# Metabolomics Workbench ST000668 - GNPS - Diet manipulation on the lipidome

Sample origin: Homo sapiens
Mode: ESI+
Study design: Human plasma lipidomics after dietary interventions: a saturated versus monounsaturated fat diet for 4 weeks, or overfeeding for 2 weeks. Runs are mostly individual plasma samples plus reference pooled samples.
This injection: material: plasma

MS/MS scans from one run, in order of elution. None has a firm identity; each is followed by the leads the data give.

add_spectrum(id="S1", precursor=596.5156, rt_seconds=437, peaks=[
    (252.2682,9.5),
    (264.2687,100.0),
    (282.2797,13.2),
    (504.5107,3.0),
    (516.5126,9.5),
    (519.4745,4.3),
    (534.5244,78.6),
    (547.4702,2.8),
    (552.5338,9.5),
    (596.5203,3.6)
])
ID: Ranked ion formulas (unconfirmed): C36H71NO3P+, score 0.15.

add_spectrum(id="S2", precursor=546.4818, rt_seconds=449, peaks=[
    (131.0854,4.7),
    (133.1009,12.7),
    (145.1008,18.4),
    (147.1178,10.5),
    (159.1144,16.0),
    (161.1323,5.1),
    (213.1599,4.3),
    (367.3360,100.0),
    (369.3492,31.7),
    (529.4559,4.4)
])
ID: By mass alone: 161.1323 C12H17+, 145.1008 C11H13+, 133.1009 C10H13+. Ranked ion formulas (unconfirmed): C34H64N3S+, score 0.09.

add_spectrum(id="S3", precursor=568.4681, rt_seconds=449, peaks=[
    (135.1167,5.7,"C10H15+"),
    (145.0998,4.3),
    (147.1161,7.6,"C11H15+"),
    (159.1152,3.8),
    (161.1316,6.5,"C12H17+"),
    (183.1008,13.0,"C10H15O3+"),
    (367.3354,54.9,"C27H43+"),
    (369.3498,100.0,"C27H45+"),
    (551.4485,6.5),
    (568.4689,4.1,"C37H62NO3+ precursor")
])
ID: Best ion formula, uncertain: C37H62NO3+. (p = 0.79)

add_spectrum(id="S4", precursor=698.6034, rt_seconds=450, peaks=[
    (161.1334,3.7),
    (183.1009,6.2,"C10H15O3+"),
    (215.1793,3.6),
    (367.3341,83.7,"C27H43+"),
    (369.3503,100.0,"C27H45+"),
    (370.3517,4.2),
    (383.3288,30.4,"C27H43O+"),
    (551.4430,5.6),
    (568.4727,7.1,"C37H62NO3+"),
    (677.5480,17.9)
])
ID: Probably CE 18:2;O2, C45H76O4, as [M+NH4]+. (p = 0.88)

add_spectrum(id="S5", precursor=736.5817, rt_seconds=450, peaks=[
    (333.2050,4.4,"C20H29O4+"),
    (351.2177,3.6),
    (367.3346,75.2,"C27H43+"),
    (369.3510,100.0,"C27H45+"),
    (370.3515,4.3),
    (383.3302,21.6,"C27H43O+"),
    (677.5578,3.5),
    (698.5981,5.2),
    (719.5670,3.1),
    (736.5823,22.3,"C47H78NO5+ precursor")
])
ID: Best ion formula, uncertain: C47H78NO5+. (p = 0.81)

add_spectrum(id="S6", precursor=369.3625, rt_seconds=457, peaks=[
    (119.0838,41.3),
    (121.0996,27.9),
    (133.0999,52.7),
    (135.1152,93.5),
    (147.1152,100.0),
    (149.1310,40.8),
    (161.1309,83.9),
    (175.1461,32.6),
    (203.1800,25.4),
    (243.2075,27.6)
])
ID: No confident match or formula.

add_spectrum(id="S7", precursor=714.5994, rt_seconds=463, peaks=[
    (311.2221,4.4,"C18H31O4+"),
    (329.2312,5.3,"C18H33O5+"),
    (367.3351,10.8,"C27H43+"),
    (369.3515,100.0,"C27H45+"),
    (383.3303,17.7,"C27H43O+"),
    (663.4484,7.9),
    (677.5469,10.2),
    (697.5726,7.1,"C45H77O5+ loss of NH3"),
    (708.5081,11.9),
    (714.5999,32.0,"C45H80NO5+ precursor")
])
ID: A weak lead: CE 18:2;O3, C45H76O5, [M+NH4]+. (p = 0.52)

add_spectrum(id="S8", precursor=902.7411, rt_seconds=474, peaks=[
    (277.2156,6.8,"C18H29O2+"),
    (573.4877,13.4,"C37H65O4+"),
    (589.4812,19.5,"C37H65O5+"),
    (611.4660,23.8),
    (814.6844,5.7),
    (815.6872,34.9),
    (821.6510,14.4),
    (849.6929,5.1,"C55H93O6+ loss of 2 H2O + NH3"),
    (867.7057,100.0,"C55H95O7+ loss of H2O + NH3"),
    (902.7408,31.4,"C55H100NO8+ precursor")
])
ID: Best ion formula, uncertain: C55H100NO8+.

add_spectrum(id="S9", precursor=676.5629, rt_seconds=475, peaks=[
    (161.1316,4.0,"C12H17+"),
    (290.2101,5.1,"C18H28NO2+"),
    (308.2211,44.2,"C18H30NO3+"),
    (369.3497,100.0,"C27H45+"),
    (370.3541,10.5),
    (582.4825,10.0),
    (625.5179,4.8),
    (645.5548,5.0),
    (660.5508,26.0),
    (676.5625,87.6,"C45H74NO3+ precursor")
])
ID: Likely formula C45H73NO3 ([M+H]+, ion C45H74NO3+). (p = 0.74).
Candidates, with the chance of each: 7% C=CCCCCCCCCCOc1ccc(C(=O)OC2CCC3(C)C(=CCC4C3CCC3(C)C(C(C)CCCC(C)C)CCC43)C2)cc1 as [M+NH4]+; 7% CC(C)CCCC(C)C1CCC2C3CC=C4CC(OC(=O)CCCCCCCCCCCOc5cccc(N)c5)CCC4(C)C3CCC12C as [M+H]+; 5% CC(C)CCCC(C)C1CCC2C3CC=C4CC(OC(=O)CCCCCCCCCCCOc5ccc(N)cc5)CCC4(C)C3CCC12C as [M+H]+ (in silico); 81% none of these

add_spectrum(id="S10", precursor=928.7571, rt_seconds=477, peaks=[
    (184.0722,7.7),
    (277.2151,7.2,"C18H29O2+"),
    (599.5023,17.3,"C39H67O4+"),
    (611.4636,24.7,"C39H63O5+"),
    (615.4949,24.9,"C39H67O5+"),
    (787.6647,41.5,"C49H89NO6+•"),
    (840.6425,28.3,"C52H88O8+•"),
    (875.7071,6.8,"C57H95O6+ loss of 2 H2O + NH3"),
    (893.7197,100.0,"C57H97O7+ loss of H2O + NH3"),
    (928.7545,47.1,"C57H102NO8+ precursor")
])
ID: Best ion formula, uncertain: C57H102NO8+. (p = 0.90)

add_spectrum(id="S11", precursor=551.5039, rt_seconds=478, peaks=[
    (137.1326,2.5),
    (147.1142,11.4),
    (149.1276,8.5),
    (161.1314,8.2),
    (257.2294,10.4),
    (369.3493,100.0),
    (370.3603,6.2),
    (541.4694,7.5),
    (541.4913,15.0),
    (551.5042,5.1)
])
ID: By mass alone: 161.1314 C12H17+, 149.1276 C6H17N2O2+.

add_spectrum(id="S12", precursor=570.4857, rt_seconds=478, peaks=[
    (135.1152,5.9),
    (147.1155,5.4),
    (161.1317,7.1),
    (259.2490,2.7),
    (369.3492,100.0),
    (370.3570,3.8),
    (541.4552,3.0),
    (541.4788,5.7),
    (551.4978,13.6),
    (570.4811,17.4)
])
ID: By mass alone: 161.1317 C12H17+. Ranked ion formulas (unconfirmed): C32H64N3O5+, score 0.14.

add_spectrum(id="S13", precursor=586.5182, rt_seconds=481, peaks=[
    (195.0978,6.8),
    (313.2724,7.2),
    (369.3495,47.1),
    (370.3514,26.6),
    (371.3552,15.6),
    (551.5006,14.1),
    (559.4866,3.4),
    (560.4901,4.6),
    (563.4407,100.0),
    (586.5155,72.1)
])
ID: Best ion formula, uncertain: C38H68NO3+.

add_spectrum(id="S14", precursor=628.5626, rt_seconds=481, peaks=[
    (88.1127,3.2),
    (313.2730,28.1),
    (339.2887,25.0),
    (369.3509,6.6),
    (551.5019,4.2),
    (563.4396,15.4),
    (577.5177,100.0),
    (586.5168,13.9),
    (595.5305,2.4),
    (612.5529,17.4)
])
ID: Losses from the precursor: C3H6 to 586.5168. Ranked ion formulas (unconfirmed): C41H74NO3+, score 0.31.

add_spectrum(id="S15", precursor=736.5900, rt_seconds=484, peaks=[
    (351.2156,9.2,"C20H31O5+"),
    (369.3509,100.0,"C27H45+"),
    (370.3538,7.4),
    (437.3237,6.4,"C26H45O5+"),
    (603.5314,5.7,"C39H71O4+"),
    (649.5611,28.4),
    (659.5624,10.8),
    (674.5529,17.7,"C45H72NO3+ loss of C2H6O2"),
    (719.5580,9.7,"C47H75O5+ loss of NH3"),
    (736.5886,58.6,"C47H78NO5+ precursor")
])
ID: Likely formula C47H74O5 ([M+NH4]+, ion C47H78NO5+). (p = 0.89)

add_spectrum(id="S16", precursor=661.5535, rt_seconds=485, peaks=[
    (147.1163,7.8,"C11H15+"),
    (161.1311,7.0),
    (243.2106,4.8,"C18H27+"),
    (275.1994,8.4,"C18H27O2+"),
    (293.2100,28.9,"C18H29O3+"),
    (367.3337,14.2,"C27H43+"),
    (369.3507,86.3,"C27H45+"),
    (370.3542,9.0),
    (383.3326,4.8),
    (661.5520,100.0,"C45H73O3+ precursor")
])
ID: Best ion formula, uncertain: C45H73O3+. This ion alone may not settle the call. (p = 0.90)

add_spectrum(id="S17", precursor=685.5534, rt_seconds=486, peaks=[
    (293.2100,9.2,"C18H29O3+"),
    (311.2222,3.7),
    (317.2109,15.2,"C20H29O3+"),
    (359.0271,3.4),
    (367.3355,7.9,"C27H43+"),
    (369.3512,100.0,"C27H45+"),
    (430.0885,6.5),
    (661.5533,24.2),
    (679.5532,29.6),
    (685.5549,32.0,"C47H73O3+ precursor")
])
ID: Best ion formula, uncertain: C47H73O3+. (p = 0.57).
Candidates, with the chance of each: 12% CCCCCC(O)C=CC1C(=O)C=CC1CC=CCCCC(=O)OC1CCC2(C)C(=CCC3C2CCC2(C)C(C(C)CCCC(C)C)CCC32)C1 as [M+H-H2O]+; 5% CCCCCC=CC=C1C(=O)C=CC1CC=CCCCC(=O)OC1CCC2(C)C(=CCC3C2CCC2(C)C(C(C)CCCC(C)C)CCC32)C1 as [M+H]+ (in silico); 5% CCCCCC(O)C=CC1C(O)CC(=O)C1CC=CCCCC(=O)OC1CCC2(C)C(=CCC3C2CCC2(C)C(C(C)CCCC(C)C)CCC32)C1 as [M+H-2H2O]+; 78% none of these

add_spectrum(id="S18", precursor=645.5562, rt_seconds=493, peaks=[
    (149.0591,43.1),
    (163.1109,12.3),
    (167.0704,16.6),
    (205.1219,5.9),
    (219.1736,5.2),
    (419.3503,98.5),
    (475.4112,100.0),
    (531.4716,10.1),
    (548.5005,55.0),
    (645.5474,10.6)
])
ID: Ranked ion formulas (unconfirmed): C40H73N2O4+, score 0.29.

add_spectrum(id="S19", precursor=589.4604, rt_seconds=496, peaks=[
    (161.1322,2.0),
    (221.1153,2.1),
    (243.2105,2.4),
    (369.3508,100.0,"C27H45+"),
    (370.3559,2.5),
    (584.5016,16.4),
    (589.4560,16.7,"C38H62NaO3+ precursor")
])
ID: Best ion formula, uncertain: C38H62NaO3+. This ion alone may not settle the call. (p = 0.58)

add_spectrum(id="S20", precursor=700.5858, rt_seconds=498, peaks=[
    (161.1309,2.0),
    (291.1949,2.1),
    (309.2054,5.7,"C18H29O4+"),
    (369.3514,100.0,"C27H45+"),
    (370.3552,5.0),
    (371.3549,3.0),
    (579.5342,6.5,"C37H71O4+"),
    (677.5438,6.8),
    (694.5766,17.0)
])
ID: Best ion formula, uncertain: C44H78NO5+. (p = 0.86)

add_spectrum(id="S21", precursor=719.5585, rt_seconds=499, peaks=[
    (333.2035,2.8),
    (351.2123,4.2),
    (369.3500,15.2,"C27H45+"),
    (370.3521,6.6),
    (694.5748,3.0),
    (700.5391,5.0,"C47H72O4+•"),
    (701.5454,24.7,"C47H73O4+ loss of H2O"),
    (717.5397,18.2),
    (717.6065,2.5),
    (719.5560,100.0,"C47H75O5+ precursor")
])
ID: Best ion formula, uncertain: C47H75O5+. This scan alone may not settle the call. (p = 0.75)

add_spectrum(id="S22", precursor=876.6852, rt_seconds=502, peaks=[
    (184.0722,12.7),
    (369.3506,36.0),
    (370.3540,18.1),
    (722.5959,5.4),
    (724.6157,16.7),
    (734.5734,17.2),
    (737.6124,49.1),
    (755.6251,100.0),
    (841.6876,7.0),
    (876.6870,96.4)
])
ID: Best ion formula, uncertain: C52H95NO7P+. This scan alone may not settle the call.

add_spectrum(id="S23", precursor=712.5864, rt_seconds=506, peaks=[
    (262.2532,6.8,"C18H32N+"),
    (309.2063,6.1,"C18H29O4+"),
    (313.2747,7.2,"C19H37O3+"),
    (341.3050,7.2,"C21H41O3+"),
    (369.3518,100.0,"C27H45+"),
    (579.5333,32.9,"C37H71O4+"),
    (614.5696,4.9),
    (616.5999,11.6),
    (634.6088,4.9),
    (712.5870,37.5,"C45H78NO5+ precursor")
])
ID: Best ion formula, uncertain: C45H78NO5+. (p = 0.59)

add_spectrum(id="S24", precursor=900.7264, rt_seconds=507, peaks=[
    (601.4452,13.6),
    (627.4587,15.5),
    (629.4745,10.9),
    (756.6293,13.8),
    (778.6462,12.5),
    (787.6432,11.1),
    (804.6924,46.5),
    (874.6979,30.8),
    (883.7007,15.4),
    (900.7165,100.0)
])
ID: Losses from the precursor: NH3 to 883.7007.

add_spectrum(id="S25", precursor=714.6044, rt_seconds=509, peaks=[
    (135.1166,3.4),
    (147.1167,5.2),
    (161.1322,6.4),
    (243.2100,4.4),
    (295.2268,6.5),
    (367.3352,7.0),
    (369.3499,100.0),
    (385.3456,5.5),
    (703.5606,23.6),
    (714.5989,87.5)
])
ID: By mass alone: 161.1322 C12H17+, 147.1167 C11H15+. Ranked ion formulas (unconfirmed): C45H80NO5+, score 0.21.

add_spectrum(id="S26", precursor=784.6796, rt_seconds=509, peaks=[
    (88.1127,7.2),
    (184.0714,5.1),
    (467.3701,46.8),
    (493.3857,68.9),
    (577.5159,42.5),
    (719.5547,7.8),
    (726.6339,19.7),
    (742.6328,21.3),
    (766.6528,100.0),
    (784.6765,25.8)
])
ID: Losses from the precursor: C3H6 to 742.6328. By mass alone: 88.1127 C5H14N+.

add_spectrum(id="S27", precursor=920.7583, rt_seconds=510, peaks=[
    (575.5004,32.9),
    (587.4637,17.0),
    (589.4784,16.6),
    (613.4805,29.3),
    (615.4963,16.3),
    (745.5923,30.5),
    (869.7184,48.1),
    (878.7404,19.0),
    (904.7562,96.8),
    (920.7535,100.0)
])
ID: Best ion formula, uncertain: C55H102NO9+.

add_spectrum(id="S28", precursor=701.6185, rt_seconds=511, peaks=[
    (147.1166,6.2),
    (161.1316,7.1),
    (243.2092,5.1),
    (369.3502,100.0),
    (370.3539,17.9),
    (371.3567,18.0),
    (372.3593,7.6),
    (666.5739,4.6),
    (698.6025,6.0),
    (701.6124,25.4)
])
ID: By mass alone: 161.1316 C12H17+, 147.1166 C11H15+.

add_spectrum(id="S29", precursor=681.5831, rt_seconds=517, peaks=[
    (147.1165,4.6,"C11H15+"),
    (161.1317,5.3,"C12H17+"),
    (277.2158,4.0),
    (295.2261,12.1,"C18H31O3+"),
    (313.2364,5.3,"C18H33O4+"),
    (369.3503,100.0,"C27H45+"),
    (370.3539,39.0),
    (663.5682,6.0,"C45H75O3+ loss of H2O"),
    (664.4603,8.1),
    (664.5711,14.3)
])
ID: Best ion formula, uncertain: C45H77O4+. (p = 0.77)

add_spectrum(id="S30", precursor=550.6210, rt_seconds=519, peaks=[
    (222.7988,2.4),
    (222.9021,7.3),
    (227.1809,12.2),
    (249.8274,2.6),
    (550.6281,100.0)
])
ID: Likely inorganic or metal-containing ion. (p = 0.65)
